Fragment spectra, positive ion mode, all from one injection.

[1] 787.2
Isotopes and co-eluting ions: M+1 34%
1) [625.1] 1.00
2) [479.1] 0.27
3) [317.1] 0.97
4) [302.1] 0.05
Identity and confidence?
Ion formula probably C34H43O21+. RT = 878 s Energy setting: 35.
Structure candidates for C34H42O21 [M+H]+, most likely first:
- 0.30 COc1cc(-c2oc3cc(OC4OC(CO)C(O)C(O)C4O)cc(O)c3c(=O)c2OC2OC(COC3OC(C)C(O)C(O)C3O)C(O)C(O)C2O)ccc1O
- 0.70 not listed

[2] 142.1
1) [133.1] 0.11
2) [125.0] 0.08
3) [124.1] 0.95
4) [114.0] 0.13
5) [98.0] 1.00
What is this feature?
Ion formula probably C6H12N3O+. This scan alone may not settle the call. RT = 877 s Energy setting: 35.

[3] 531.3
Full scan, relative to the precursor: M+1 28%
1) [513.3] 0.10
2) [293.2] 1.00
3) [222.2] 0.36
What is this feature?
Tentatively Kukoamine A, O=C(CCc1ccc(O)c(O)c1)NCCCNCCCCNCCCNC(=O)CCc1ccc(O)c(O)c1 (C28H42N4O6, [M+H]+). RT = 877 s Energy setting: 35.
Structure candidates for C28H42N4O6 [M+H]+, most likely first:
- 0.56 Kukoamine A, O=C(CCc1ccc(O)c(O)c1)NCCCNCCCCNCCCNC(=O)CCc1ccc(O)c(O)c1
- 0.06 Kukoamine B, NCCCN(CCCCNCCCNC(=O)CCc1ccc(O)c(O)c1)C(=O)CCc1ccc(O)c(O)c1
- 0.05 Kukoamine C, NCCCN(CCCCN(CCCN)C(=O)CCc1ccc(O)c(O)c1)C(=O)CCc1ccc(O)c(O)c1
- 0.33 not listed

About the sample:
The study covers: Solanum lycopersicum, Solanum peruvianum, Solanum pennellii, Solanum galapagense
Instrument: LTQ-FT (Thermo Fisher Scientific)
Run details: cultivar: LA0372; tissue: fruit; organism: Solanum peruvianum
Data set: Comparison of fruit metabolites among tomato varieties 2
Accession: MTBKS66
